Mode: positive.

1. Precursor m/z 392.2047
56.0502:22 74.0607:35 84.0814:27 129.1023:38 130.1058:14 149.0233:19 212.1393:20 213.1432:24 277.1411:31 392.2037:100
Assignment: Fragments with one fitting formula: 129.1023 C6H13N2O+. No formula scored well. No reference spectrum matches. Energy setting: 30.

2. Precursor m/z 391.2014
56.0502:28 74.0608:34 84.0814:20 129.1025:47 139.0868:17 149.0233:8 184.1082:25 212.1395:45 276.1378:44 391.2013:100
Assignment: Fragments with one fitting formula: 139.0868 C7H11N2O+, 129.1025 C6H13N2O+. No formula scored well. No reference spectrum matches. Energy setting: 30.

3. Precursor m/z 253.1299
70.0658:7[C4H8N+ loss of C7H9N3O3] 110.0716:100[C5H8N3+ loss of C6H9NO3] 116.0708:9[C5H10NO2+ loss of C6H7N3O] 138.0662:6[C6H8N3O+ loss of C5H9NO2] 156.0768:16[C6H10N3O2+ loss of C5H7NO] 235.1188:56[C11H15N4O2+ loss of H2O] 253.1294:13[C11H17N4O3+ (precursor)]
Assignment: [M+H]+ of C11H16N4O3; a weak lead is Histidylproline, NC(Cc1c[nH]cn1)C(=O)N1CCCC1C(=O)O or something close to it. Likely class: Carboxylic acids and derivatives. Energy setting: 30.
Structure candidates for C11H16N4O3 [M+H]+, most likely first: Histidylproline, NC(Cc1c[nH]cn1)C(=O)N1CCCC1C(=O)O (54%); Pro-His, O=C(O)C(Cc1cnc[nH]1)NC(=O)C1CCCN1 (3%); not listed (43%)

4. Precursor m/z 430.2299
70.0658:46[C4H8N+] 84.0813:42[C5H10N+] 101.1075:4[C5H13N2+] 127.0867:15[C6H11N2O+] 129.1023:21[C6H13N2O+] 155.0814:13[C7H11N2O2+] 244.1645:4 245.1129:30[C10H17N2O5+ loss of C8H15N3O2] 302.1342:11[C12H20N3O6+ loss of C6H12N2O] 430.2284:100[C18H32N5O7+ (precursor)]
Assignment: Best ion formula, uncertain: C18H32N5O7+. Energy setting: 30.

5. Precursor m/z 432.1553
56.0502:7[C3H6N+] 70.0658:8[C4H8N+] 84.0813:8[C5H10N+] 95.0608:6[C5H7N2+] 110.0716:59[C5H8N3+] 129.1024:9[C6H13N2O+] 156.0767:100[C6H10N3O2+] 185.0920:9[C8H13N2O3+] 368.1564:14[C15H22N5O6+ loss of CH4OS] 432.1545:87[C16H26N5O7S+ (precursor)]
Assignment: Best ion formula, uncertain: C16H26N5O7S+. Energy setting: 30.

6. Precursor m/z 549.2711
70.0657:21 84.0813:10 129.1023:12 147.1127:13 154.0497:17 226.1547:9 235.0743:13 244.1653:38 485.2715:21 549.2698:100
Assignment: Fragments with one fitting formula: 154.0497 C7H8NO3+, 147.1127 C6H15N2O2+, 129.1023 C6H13N2O+, 84.0813 C5H10N+. Often a marker: 84.0813 (lysine or pipecolate immonium); isomers are possible. No formula scored well. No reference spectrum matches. Energy setting: 30.

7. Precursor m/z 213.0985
110.0715:100[C5H8N3+ loss of C3H5NO3] 122.0713:6[C6H8N3+ loss of C2H5NO3] 138.0662:4 150.0661:3 156.0766:24[C6H10N3O2+ loss of C2H3NO] 167.0926:9[C7H11N4O+ loss of CH2O2] 178.0609:5[C8H8N3O2+ loss of H2O + NH3] 195.0875:11[C8H11N4O2+ loss of H2O] 213.0980:21[C8H13N4O3+ (precursor)]
Assignment: Likely Gly-his, NCC(=O)NC(Cc1cnc[nH]1)C(=O)O or a close isomer (C8H12N4O3, [M+H]+). Likely class: Carboxylic acids and derivatives. Energy setting: 30.
Structure candidates for C8H12N4O3 [M+H]+, most likely first: Gly-his, NCC(=O)NC(Cc1cnc[nH]1)C(=O)O (76%); not listed (24%)

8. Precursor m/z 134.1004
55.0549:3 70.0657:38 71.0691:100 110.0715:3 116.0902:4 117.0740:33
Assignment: Composition C5H13N2O2+; not identified further. The selected precursor is its M+1 isotope peak. Energy setting: 30.

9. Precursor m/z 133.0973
70.0658:100[C4H8N+ loss of CH5NO2] 115.0868:4 116.0708:26[C5H10NO2+ loss of NH3]
Assignment: [M+H]+ of C5H12N2O2, probably Ornithine, NCCCC(N)C(=O)O. Likely class: Carboxylic acids and derivatives. Energy setting: 30.
Structure candidates for C5H12N2O2 [M+H]+, most likely first: Ornithine, NCCCC(N)C(=O)O (83%); not listed (17%)

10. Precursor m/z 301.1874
70.0657:69[C4H8N+] 84.0813:100[C5H10N+] 116.0706:9[C5H10NO2+ loss of C8H15N3O2] 127.0865:14[C6H11N2O+ loss of C7H14N2O3] 129.1022:58[C6H13N2O+ loss of C7H12N2O3] 173.0919:42[C7H13N2O3+ loss of C6H12N2O] 186.1235:8[C8H16N3O2+ loss of C5H9NO2] 204.1340:8[C8H18N3O3+ loss of C5H7NO] 226.1544:14[C11H20N3O2+ loss of C2H5NO2] 301.1865:98[C13H25N4O4+ (precursor)]
Assignment: Likely Lys-Pro-Gly, NCCCCC(N)C(=O)N1CCCC1C(=O)NCC(=O)O or a close isomer (C13H24N4O4, [M+H]+). Energy setting: 30.
Structure candidates for C13H24N4O4 [M+H]+, most likely first: Lys-Pro-Gly, NCCCCC(N)C(=O)N1CCCC1C(=O)NCC(=O)O (70%); not listed (30%)

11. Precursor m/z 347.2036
60.0563:8 70.0657:41[C4H8N+] 84.0813:6[C5H10N+] 112.0872:11[C5H10N3+] 129.1023:7[C6H13N2O+] 175.1189:6[C6H15N4O2+ loss of C7H12N2O3] 213.1346:8[C9H17N4O2+ loss of C4H10N2O3] 276.1662:7[C10H22N5O4+ loss of C3H5NO] 330.1769:6[C13H24N5O5+ loss of NH3] 347.2036:100[C13H27N6O5+ (precursor)]
Assignment: Likely formula C13H26N6O5 ([M+H]+, ion C13H27N6O5+). Energy setting: 30.
Structure candidates for C13H26N6O5 [M+H]+, most likely first: Arg-Ala-Thr, CC(NC(=O)C(N)CCCN=C(N)N)C(=O)NC(C(=O)O)C(C)O (14%); Arg-Thr-Ala, CC(NC(=O)C(NC(=O)C(N)CCCN=C(N)N)C(C)O)C(=O)O (10%); threonylalanylarginine, CC(NC(=O)C(N)C(C)O)C(=O)NC(CCCN=C(N)N)C(=O)O (6%); alanylthreonylarginine, CC(N)C(=O)NC(C(=O)NC(CCCN=C(N)N)C(=O)O)C(C)O (4%); not listed (66%)

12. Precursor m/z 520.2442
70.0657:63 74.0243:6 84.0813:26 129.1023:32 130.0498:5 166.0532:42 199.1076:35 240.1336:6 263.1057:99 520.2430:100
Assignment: Fragments with one fitting formula: 130.0498 C5H8NO3+, 129.1023 C6H13N2O+, 84.0813 C5H10N+. Often a marker: 84.0813 (lysine or pipecolate immonium); isomers are possible. No formula scored well. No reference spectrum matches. Energy setting: 30.

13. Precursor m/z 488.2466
70.0657:51[C4H8N+] 84.0812:9[C5H10N+] 112.0871:14[C5H10N3+] 129.1022:6[C6H13N2O+] 157.1083:6[C6H13N4O+] 237.1346:4[C11H17N4O2+] 332.1448:4[C13H22N3O7+ loss of C6H12N4O] 470.2354:4[C19H32N7O7+ loss of H2O] 471.2200:6[C19H31N6O8+ loss of NH3] 488.2458:100[C19H34N7O8+ (precursor)]
Assignment: Best ion formula, uncertain: C19H34N7O8+. Energy setting: 30.

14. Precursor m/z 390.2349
70.0657:10[C4H8N+] 72.0813:14[C4H10N+] 84.0813:100[C5H10N+] 101.1076:7[C5H13N2+] 129.1022:53[C6H13N2O+] 169.0971:5[C8H13N2O2+] 186.1235:6[C8H16N3O2+] 267.1812:5 285.1919:8[C13H25N4O3+ loss of C3H7NO3] 390.2342:98[C16H32N5O6+ (precursor)]
Assignment: Likely formula C16H31N5O6 ([M+H]+, ion C16H32N5O6+). Energy setting: 30.
Structure candidates for C16H31N5O6 [M+H]+, most likely first: Lys-Lys-Asp, NCCCCC(N)C(=O)NC(CCCCN)C(=O)NC(CC(=O)O)C(=O)O (14%); aspartyllysyllysine, NCCCCC(NC(=O)C(CCCCN)NC(=O)C(N)CC(=O)O)C(=O)O (8%); lysylaspartyllysine, NCCCCC(N)C(=O)NC(CC(=O)O)C(=O)NC(CCCCN)C(=O)O (5%); CC(C)C(NC(=O)CNC(=O)C(N)CCCCN)C(=O)NC(CO)C(=O)O (in silico) (3%); not listed (70%)

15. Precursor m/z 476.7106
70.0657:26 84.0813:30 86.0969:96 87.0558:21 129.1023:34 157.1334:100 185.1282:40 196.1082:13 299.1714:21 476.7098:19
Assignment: Fragments with one fitting formula: 157.1334 C8H17N2O+, 129.1023 C6H13N2O+, 87.0558 C3H7N2O+, 86.0969 C5H12N+, 84.0813 C5H10N+. Often a marker: 86.0969 (leucine or isoleucine immonium), 84.0813 (lysine or pipecolate immonium); isomers are possible. No formula scored well. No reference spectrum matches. Energy setting: 30.

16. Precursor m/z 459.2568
70.0657:40[C4H8N+] 74.0606:9[C3H8NO+] 84.0813:18[C5H10N+] 129.0658:7[C5H9N2O2+] 129.1022:20[C6H13N2O+] 147.1125:11[C6H15N2O2+] 216.0977:6[C8H14N3O4+] 226.1546:9[C11H20N3O2+] 244.1653:47[C11H22N3O3+] 459.2557:100[C19H35N6O7+ (precursor)]
Assignment: Best ion formula, uncertain: C19H35N6O7+. Energy setting: 30.

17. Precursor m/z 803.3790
70.0656:31[C4H8N+] 84.0812:100[C5H10N+] 129.1022:17[C6H13N2O+] 240.1337:10[C11H18N3O3+] 258.1443:9[C11H20N3O4+] 332.1443:13 373.1709:8 444.2442:11[C18H38NO11+] 472.2393:13 803.3766:81[C33H55N8O15+ (precursor)]
Assignment: Likely formula C33H54N8O15 ([M+H]+, ion C33H55N8O15+). Energy setting: 30.
Structure candidates for C33H54N8O15 [M+H]+, most likely first: CC(C)C(NC(=O)C(CC(=O)O)NC(=O)C(CCC(=O)O)NC(=O)C(N)CCCCN)C(=O)N1CCCC1C(=O)NC(CO)C(=O)NC(CCC(=O)O)C(=O)O (in silico) (20%); not listed (80%)

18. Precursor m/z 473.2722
70.0657:77[C4H8N+] 84.0813:15[C5H10N+] 129.1022:49[C6H13N2O+] 141.1020:35[C7H13N2O+] 169.0969:46[C8H13N2O2+] 177.0863:4[C6H13N2O4+] 200.1390:6[C9H18N3O2+] 256.1290:8[C11H18N3O4+] 274.1392:74[C11H20N3O5+ loss of C9H17N3O2] 473.2711:100[C20H37N6O7+ (precursor)]
Assignment: Best ion formula, uncertain: C20H37N6O7+. Energy setting: 30.

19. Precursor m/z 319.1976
74.0606:8[C3H8NO+] 84.0812:75[C5H10N+] 101.1076:6[C5H13N2+] 129.1022:59[C6H13N2O+ loss of C7H14N2O4] 130.0862:15[C6H12NO2+ loss of C7H15N3O3] 145.0970:14[C6H13N2O2+ loss of C7H14N2O3] 147.1126:22[C6H15N2O2+ loss of C7H12N2O3] 230.1492:5[C10H20N3O3+ loss of C3H7NO2] 301.1862:8 319.1969:100[C13H27N4O5+ (precursor)]
Assignment: [M+H]+ of C13H26N4O5; a weak lead is threonylalanyllysine, CC(NC(=O)C(N)C(C)O)C(=O)NC(CCCCN)C(=O)O or something close to it. Likely class: Polypeptides. Energy setting: 30.
Structure candidates for C13H26N4O5 [M+H]+, most likely first: threonylalanyllysine, CC(NC(=O)C(N)C(C)O)C(=O)NC(CCCCN)C(=O)O (42%); not listed (58%)

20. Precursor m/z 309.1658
84.0813:94[C5H10N+] 86.0969:18[C5H12N+] 128.0707:23[C6H10NO2+ loss of C6H15NO5] 130.0863:41[C6H12NO2+ loss of C6H13NO5] 147.1126:20[C6H15N2O2+ loss of C6H10O5] 225.1231:11[C11H17N2O3+ loss of CH8O4] 273.1440:30[C12H21N2O5+ loss of 2 H2O] 274.1281:11[C12H20NO6+ loss of H2O + NH3] 291.1545:32[C12H23N2O6+ loss of H2O] 309.1652:100[C12H25N2O7+ (precursor)]
Assignment: [M+H]+ of C12H24N2O7, probably fructosyl-lysine, NC(CCCCNCC(=O)C(O)C(O)C(O)CO)C(=O)O. Likely class: Carboxylic acids and derivatives. Energy setting: 30.
Structure candidates for C12H24N2O7 [M+H]+, most likely first: fructosyl-lysine, NC(CCCCNCC(=O)C(O)C(O)C(O)CO)C(=O)O (79%); not listed (21%)

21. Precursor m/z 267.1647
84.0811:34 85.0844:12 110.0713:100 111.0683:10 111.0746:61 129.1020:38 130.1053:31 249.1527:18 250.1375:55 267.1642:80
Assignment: Composition C12H20N5O2+; not identified further. Likely class: Carboxylic acids and derivatives. The selected precursor is its M+1 isotope peak. Energy setting: 30.

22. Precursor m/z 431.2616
70.0657:9[C4H8N+] 84.0813:76[C5H10N+] 101.1077:4[C5H13N2+] 129.1022:20[C6H13N2O+] 183.1126:5[C9H15N2O2+] 186.0870:5[C7H12N3O3+] 195.1125:5[C10H15N2O2+] 228.1338:8[C10H18N3O3+] 229.1178:7[C10H17N2O4+] 431.2614:100[C18H35N6O6+ (precursor)]
Assignment: Best ion formula, uncertain: C18H35N6O6+. Energy setting: 30.

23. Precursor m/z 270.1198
110.0715:100[C5H8N3+ loss of C5H8N2O4] 138.0661:7[C6H8N3O+ loss of C4H8N2O3] 156.0767:11[C6H10N3O2+ loss of C4H6N2O2] 235.0823:4[C10H11N4O3+ loss of H2O + NH3] 252.1089:7[C10H14N5O3+ loss of H2O] 253.0928:6[C10H13N4O4+ loss of NH3] 270.1195:20[C10H16N5O4+ (precursor)]
Assignment: [M+H]+ of C10H15N5O4; a weak lead is Histidinyl-Asparagine, NC(=O)CC(NC(=O)C(N)Cc1cnc[nH]1)C(=O)O or something close to it. Likely class: Carboxylic acids and derivatives. Energy setting: 30.
Structure candidates for C10H15N5O4 [M+H]+, most likely first: Histidinyl-Asparagine, NC(=O)CC(NC(=O)C(N)Cc1cnc[nH]1)C(=O)O (7%); Asparaginyl-Histidine, NC(=O)CC(N)C(=O)NC(Cc1c[nH]cn1)C(=O)O (6%); not listed (87%)

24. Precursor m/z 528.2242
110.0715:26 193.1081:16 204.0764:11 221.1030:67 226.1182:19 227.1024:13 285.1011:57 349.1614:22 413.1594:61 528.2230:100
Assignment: Fragments with one fitting formula: 110.0715 C5H8N3+. Often a marker: 110.0715 (histidine immonium); isomers are possible. No formula scored well. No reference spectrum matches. Energy setting: 30.

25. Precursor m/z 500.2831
70.0657:100[C4H8N+] 84.0812:25[C5H10N+] 129.1022:50[C6H13N2O+] 133.0607:16[C4H9N2O3+] 141.1020:45[C7H13N2O+] 169.0969:61[C8H13N2O2+] 204.0978:16[C7H14N3O4+] 284.1234:9[C12H18N3O5+] 301.1501:64[C12H21N4O5+ loss of C9H17N3O2] 500.2822:100[C21H38N7O7+ (precursor)]
Assignment: Likely formula C21H37N7O7 ([M+H]+, ion C21H38N7O7+). Likely class: Polypeptides. Energy setting: 30.
Structure candidates for C21H37N7O7 [M+H]+, most likely first: CC(N)C(=O)NC(CCCCN)C(=O)N1CCCC1C(=O)NC(C)C(=O)NC(CC(N)=O)C(=O)O (in silico) (9%); CC(N)C(=O)N1CCCC1C(=O)NC(C)C(=O)NC(CCCCN)C(=O)NC(CC(N)=O)C(=O)O (in silico) (7%); not listed (84%)

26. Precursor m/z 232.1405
60.0563:11 70.0657:25[C4H8N+ loss of C4H10N4O3] 84.0813:15[C5H10N+ loss of C3H8N4O3] 100.0509:16[C3H6N3O+ loss of C5H12N2O2] 116.0707:19[C5H10NO2+ loss of C3H8N4O] 158.0923:21[C6H12N3O2+ loss of C2H6N2O] 173.0920:14[C7H13N2O3+ loss of CH5N3] 175.1188:16[C6H15N4O2+ loss of C2H3NO] 215.1137:19[C8H15N4O3+ loss of NH3] 232.1402:100[C8H18N5O3+ (precursor)]
Assignment: [M+H]+ of C8H17N5O3; a weak lead is Gly-Arg, N=C(N)NCCCC(NC(=O)CN)C(=O)O or something close to it. Likely class: Carboxylic acids and derivatives. Energy setting: 30.
Structure candidates for C8H17N5O3 [M+H]+, most likely first: Gly-Arg, N=C(N)NCCCC(NC(=O)CN)C(=O)O (64%); Arginylglycine, N=C(N)NCCCC(N)C(=O)NCC(=O)O (3%); not listed (33%)

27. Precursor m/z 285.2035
84.0813:9[C5H10N+] 110.0715:100[C5H8N3+ loss of C7H17N3O2] 111.0685:12 111.0749:60 147.0763:12 148.0795:10 156.0767:12[C6H10N3O2+ loss of C6H15N3] 209.1283:23 250.1019:14 285.2030:76[C12H25N6O2+ (precursor)]
Assignment: Best ion formula, uncertain: C12H25N6O2+. The call may need more than this one scan. Energy setting: 30.
Structure candidates for C12H24N6O2 [M+H]+, most likely first: N=C(N)NCCCCNC(=O)C1CCCN1C(=O)CN (in silico) (12%); not listed (88%)

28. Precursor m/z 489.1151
72.0814:15[C4H10N+] 84.0813:100[C5H10N+] 129.1022:84[C6H13N2O+] 184.0731:40[C5H15NO4P+] 245.0764:15[C9H13N2O6+] 262.1031:18[C9H16N3O6+] 264.0391:33 360.0605:14 378.0703:13 489.1133:16[C14H27N4O11P2+ (precursor)]
Assignment: Best ion formula, uncertain: C14H27N4O11P2+. Likely class: Pyrimidine nucleotides. Energy setting: 30.

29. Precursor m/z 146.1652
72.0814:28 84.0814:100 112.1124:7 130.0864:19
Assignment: [M+H]+ of C7H19N3: spermidine, NCCCCNCCCN. Much of the strong signal is not assigned to this ion. Energy setting: 30.

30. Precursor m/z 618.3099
72.0813:23[C4H10N+] 84.0812:40[C5H10N+] 129.1021:82[C6H13N2O+] 222.1231:9[C11H16N3O2+] 240.1337:32[C11H18N3O3+] 256.1650:7[C12H22N3O3+] 258.1442:11[C11H20N3O4+] 339.2020:7 357.2124:19[C15H33O9+] 618.3081:100[C25H44N7O11+ (precursor)]
Assignment: Likely formula C25H43N7O11 ([M+H]+, ion C25H44N7O11+). Energy setting: 30.

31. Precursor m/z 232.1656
60.0563:42 70.0657:100[C4H8N+ loss of C6H14N2O3] 84.0813:70[C5H10N+ loss of C5H12N2O3] 100.0509:63[C3H6N3O+ loss of C7H16O2] 116.0707:74[C5H10NO2+ loss of C5H12N2O] 158.0923:82[C6H12N3O2+ loss of C4H10O] 172.1078:31[C7H14N3O2+ loss of C3H8O] 173.0919:53[C7H13N2O3+ loss of C3H9N] 175.1187:61 215.1137:64
Assignment: Likely formula C10H21N3O3 ([M+H]+, ion C10H22N3O3+). Likely class: Carboxylic acids and derivatives. Energy setting: 30.

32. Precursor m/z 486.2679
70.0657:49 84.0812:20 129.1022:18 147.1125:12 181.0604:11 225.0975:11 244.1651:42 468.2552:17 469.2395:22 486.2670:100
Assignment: Fragments with one fitting formula: 147.1125 C6H15N2O2+, 129.1022 C6H13N2O+, 84.0812 C5H10N+. Often a marker: 84.0812 (lysine or pipecolate immonium); isomers are possible. No formula scored well. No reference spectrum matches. Energy setting: 30.

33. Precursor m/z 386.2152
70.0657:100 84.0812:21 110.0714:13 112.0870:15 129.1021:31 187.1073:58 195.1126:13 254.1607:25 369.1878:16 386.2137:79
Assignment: Mass differences fit NH3 to 369.1878. Candidate ion formulas, none certain: C15H28N7O5+, score 0.54. If right, neutral C15H27N7O5, [M+H]+. Assuming C15H28N7O5+: fragments: 369.1878 C15H25N6O5+, 254.1607 C11H20N5O2+, 195.1126 C10H15N2O2+, 187.1073 C8H15N2O3+, 129.1021 C6H13N2O+, 112.0870 C5H10N3+, 110.0714 C5H8N3+, 84.0812 C5H10N+, 70.0657 C4H8N+. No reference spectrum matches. Energy setting: 30.

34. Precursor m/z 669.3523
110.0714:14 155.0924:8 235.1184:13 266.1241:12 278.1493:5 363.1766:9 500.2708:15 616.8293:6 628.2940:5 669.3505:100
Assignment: Fragments with one fitting formula: 155.0924 C6H11N4O+, 110.0714 C5H8N3+. Often a marker: 110.0714 (histidine immonium); isomers are possible. No formula scored well. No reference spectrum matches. Energy setting: 30.
